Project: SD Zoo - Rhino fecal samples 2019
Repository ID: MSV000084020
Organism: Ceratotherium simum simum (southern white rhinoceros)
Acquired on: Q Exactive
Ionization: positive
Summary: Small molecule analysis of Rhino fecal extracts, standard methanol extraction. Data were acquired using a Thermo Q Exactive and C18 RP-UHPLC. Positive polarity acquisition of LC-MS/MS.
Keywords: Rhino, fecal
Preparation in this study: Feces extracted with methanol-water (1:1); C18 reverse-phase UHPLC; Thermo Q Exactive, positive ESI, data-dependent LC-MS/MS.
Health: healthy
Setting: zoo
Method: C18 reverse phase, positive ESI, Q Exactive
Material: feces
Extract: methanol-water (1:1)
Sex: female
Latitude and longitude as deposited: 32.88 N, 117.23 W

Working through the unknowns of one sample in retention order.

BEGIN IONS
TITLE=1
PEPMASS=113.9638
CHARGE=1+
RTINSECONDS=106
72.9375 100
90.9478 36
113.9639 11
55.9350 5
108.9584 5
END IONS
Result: Reads as inorganic or metal-containing ion. Estimated probability 0.80.

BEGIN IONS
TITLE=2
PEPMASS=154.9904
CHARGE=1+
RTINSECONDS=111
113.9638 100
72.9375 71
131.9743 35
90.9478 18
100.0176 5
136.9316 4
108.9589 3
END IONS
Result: Reads as inorganic or metal-containing ion. Estimated probability 0.80.

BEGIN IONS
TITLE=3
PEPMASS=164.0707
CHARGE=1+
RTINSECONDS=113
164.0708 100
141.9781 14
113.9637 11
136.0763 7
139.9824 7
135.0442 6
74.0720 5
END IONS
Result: Ion formula probably C9H10NO2+. A better scan would help confirm this.

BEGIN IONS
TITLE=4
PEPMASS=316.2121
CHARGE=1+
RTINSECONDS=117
102.0914 100 C5H12NO+
316.2126 31 C16H30NO5+ (precursor)
123.1169 15 C9H15+
81.0697 6 C6H9+
84.0806 5 C5H10N+
57.0324 4
84.1043 4
END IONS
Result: C16H30NO5+; most likely C16H29NO5 as [M+H]+. No structure assigned. Likely class: Fatty Acyls. Estimated probability 0.90.
Ranked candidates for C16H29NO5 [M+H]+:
- COC(=O)CCC(=O)OCCN1C(C)(C)CC(O)CC1(C)C (11%)
- CC1(C)CC(OC(=O)CCCC(=O)O)CC(C)(C)N1CCO (in silico) (3%)
- COC(=O)CCC(=O)OC1CC(C)(C)N(CCO)C(C)(C)C1 (in silico) (3%)
- not listed (83%)

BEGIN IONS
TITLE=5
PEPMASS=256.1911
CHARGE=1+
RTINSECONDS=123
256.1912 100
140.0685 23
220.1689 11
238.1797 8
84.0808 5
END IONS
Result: Ion formula probably C14H26NO3+.

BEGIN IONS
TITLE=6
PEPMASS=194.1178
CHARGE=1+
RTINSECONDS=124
194.1179 100 C11H16NO2+ (precursor)
135.0443 71 C8H7O2+ (loss of C3H9N)
58.0657 19 C3H8N+
84.9599 6
107.0493 4 C7H7O+ (loss of C4H9NO)
136.0479 3
188.9251 2
87.0447 1
END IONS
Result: [M]+ of C11H16NO2; best candidate, uncertain: (4-carboxyphenyl)methyl-trimethylazanium, C[N+](C)(C)Cc1ccc(C(=O)O)cc1. Estimated probability 0.57.
Ranked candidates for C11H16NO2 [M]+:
- (4-carboxyphenyl)methyl-trimethylazanium, C[N+](C)(C)Cc1ccc(C(=O)O)cc1 (57%)
- (3-carboxyphenyl)methyl-trimethylazanium, C[N+](C)(C)Cc1cccc(C(=O)O)c1 (6%)
- not listed (37%)

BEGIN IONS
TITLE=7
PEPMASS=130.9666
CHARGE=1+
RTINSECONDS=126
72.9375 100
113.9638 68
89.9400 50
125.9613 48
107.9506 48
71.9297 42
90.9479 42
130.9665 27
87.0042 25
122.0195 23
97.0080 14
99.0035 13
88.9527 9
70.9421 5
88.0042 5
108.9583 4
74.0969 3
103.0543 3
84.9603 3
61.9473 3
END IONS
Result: Reads as iron adduct ion (FeC2H5NO2+). Estimated probability 0.97.

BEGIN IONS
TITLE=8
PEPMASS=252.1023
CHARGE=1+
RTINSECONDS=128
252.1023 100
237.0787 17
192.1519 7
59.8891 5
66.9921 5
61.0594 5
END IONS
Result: Ion formula probably C16H14NO2+. A better scan would help confirm this.

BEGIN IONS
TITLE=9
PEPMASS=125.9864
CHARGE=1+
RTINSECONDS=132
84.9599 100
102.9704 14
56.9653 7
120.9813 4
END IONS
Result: Reads as calcium adduct ion (CaC3H4NO2+). Estimated probability 0.65.

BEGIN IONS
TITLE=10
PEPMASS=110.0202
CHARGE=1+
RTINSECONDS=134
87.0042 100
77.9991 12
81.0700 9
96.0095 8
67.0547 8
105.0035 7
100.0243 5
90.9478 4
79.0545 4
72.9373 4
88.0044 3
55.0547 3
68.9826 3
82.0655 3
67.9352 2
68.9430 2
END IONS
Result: Reads as magnesium adduct ion (MgC2H4N3O+). A better scan would help confirm this. Estimated probability 0.90.

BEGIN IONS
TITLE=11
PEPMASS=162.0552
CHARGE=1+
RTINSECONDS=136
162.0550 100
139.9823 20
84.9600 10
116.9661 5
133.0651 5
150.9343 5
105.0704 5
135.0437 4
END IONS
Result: Ion formula probably C9H8NO2+.

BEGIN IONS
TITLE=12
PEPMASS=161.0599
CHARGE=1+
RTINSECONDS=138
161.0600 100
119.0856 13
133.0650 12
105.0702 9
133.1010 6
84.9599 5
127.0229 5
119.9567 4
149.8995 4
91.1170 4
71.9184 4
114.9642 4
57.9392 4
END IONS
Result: Ion formula probably C10H9O2+.

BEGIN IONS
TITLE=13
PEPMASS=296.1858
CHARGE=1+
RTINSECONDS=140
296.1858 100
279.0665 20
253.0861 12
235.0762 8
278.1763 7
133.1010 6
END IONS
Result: Ion formula probably C16H26NO4+. A better scan would help confirm this.

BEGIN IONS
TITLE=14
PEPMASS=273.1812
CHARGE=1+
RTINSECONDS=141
273.1813 100 C13H25N2O4+ (precursor)
255.1716 21 C13H23N2O3+ (loss of H2O)
237.1600 9 C13H21N2O2+ (loss of 2 H2O)
100.0760 7 C5H10NO+
184.1667 7
117.9731 7
80.0550 5
END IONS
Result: Ion formula probably C13H25N2O4+. Estimated probability 0.71.

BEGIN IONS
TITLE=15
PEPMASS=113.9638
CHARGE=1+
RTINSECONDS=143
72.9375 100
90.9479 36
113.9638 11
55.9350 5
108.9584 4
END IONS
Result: Reads as iron adduct ion (FeC2H4NO+). Estimated probability 0.97.

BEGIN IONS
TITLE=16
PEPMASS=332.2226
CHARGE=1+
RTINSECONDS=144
332.2229 100 C20H30NO3+ (precursor)
146.0452 17
214.1591 10 C15H20N+
232.1700 9 C15H22NO+
186.1276 8 C13H16N+
118.0499 5 C4H8NO3+
155.9726 5
95.1087 4
END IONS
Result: Ion formula probably C20H30NO3+. A better scan would help confirm this. Estimated probability 0.80.

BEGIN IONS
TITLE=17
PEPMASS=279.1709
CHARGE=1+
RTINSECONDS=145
120.0809 100 C8H10N+
279.1688 18 C15H23N2O3+ (precursor)
70.0656 7 C4H8N+
118.0699 6
86.0966 6 C5H12N+
94.1318 5
58.8899 5
59.9132 5
END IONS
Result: [M+H]+ of C15H22N2O3; a weak lead is H-Phe-Leu-OH, CC(C)CC(NC(=O)C(N)Cc1ccccc1)C(=O)O or something close to it. Likely class: Carboxylic acids and derivatives. Estimated probability 0.59.

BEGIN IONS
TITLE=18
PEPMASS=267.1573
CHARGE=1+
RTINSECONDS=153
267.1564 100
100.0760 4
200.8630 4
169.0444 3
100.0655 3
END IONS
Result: Ion formula probably C13H24NaO4+. A better scan would help confirm this.

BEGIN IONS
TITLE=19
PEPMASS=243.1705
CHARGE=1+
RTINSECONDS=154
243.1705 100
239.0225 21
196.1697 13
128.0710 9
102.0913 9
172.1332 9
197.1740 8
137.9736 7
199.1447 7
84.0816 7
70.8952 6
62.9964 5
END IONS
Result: Ion formula probably C12H23N2O3+. A better scan would help confirm this.

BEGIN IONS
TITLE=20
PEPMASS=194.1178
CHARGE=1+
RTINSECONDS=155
194.1178 100 C11H16NO2+ (precursor)
135.0442 69 C8H7O2+ (loss of C3H9N)
58.0657 24 C3H8N+
84.9599 9
133.1014 5 C10H13+ (loss of CH3NO2)
107.0493 4 C7H7O+ (loss of C4H9NO)
147.1171 3
107.0862 2
81.0701 2
136.0483 2
134.1046 2
135.0796 2
END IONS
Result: [M]+ of C11H16NO2; best candidate, uncertain: (4-carboxyphenyl)methyl-trimethylazanium, C[N+](C)(C)Cc1ccc(C(=O)O)cc1. Estimated probability 0.56.
Ranked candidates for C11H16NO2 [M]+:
- (4-carboxyphenyl)methyl-trimethylazanium, C[N+](C)(C)Cc1ccc(C(=O)O)cc1 (56%)
- (3-carboxyphenyl)methyl-trimethylazanium, C[N+](C)(C)Cc1cccc(C(=O)O)c1 (6%)
- not listed (38%)

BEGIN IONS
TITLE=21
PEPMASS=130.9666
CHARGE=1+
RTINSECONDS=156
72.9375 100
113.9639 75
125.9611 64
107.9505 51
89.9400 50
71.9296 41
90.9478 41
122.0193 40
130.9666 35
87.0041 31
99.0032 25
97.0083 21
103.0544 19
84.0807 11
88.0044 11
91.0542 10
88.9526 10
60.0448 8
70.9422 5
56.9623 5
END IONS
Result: Reads as iron adduct ion (FeC2H5NO2+). Estimated probability 0.97.

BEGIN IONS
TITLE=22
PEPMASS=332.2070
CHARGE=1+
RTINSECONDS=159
272.1859 100 C14H26NO4+ (loss of C2H4O2)
332.2072 76 C16H30NO6+ (precursor)
137.0962 20 C9H13O+
236.1645 13 C14H22NO2+ (loss of C2H8O4)
101.0598 8 C5H9O2+
100.0759 8 C5H10NO+
172.1339 8 C9H18NO2+
273.1894 5
154.1228 4 C9H16NO+
241.0868 4
55.0546 4
220.9590 3
287.0919 3
87.0556 2
55.0512 2
END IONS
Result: C16H30NO6+; most likely C16H29NO6 as [M+H]+. No structure assigned. Estimated probability 0.78.
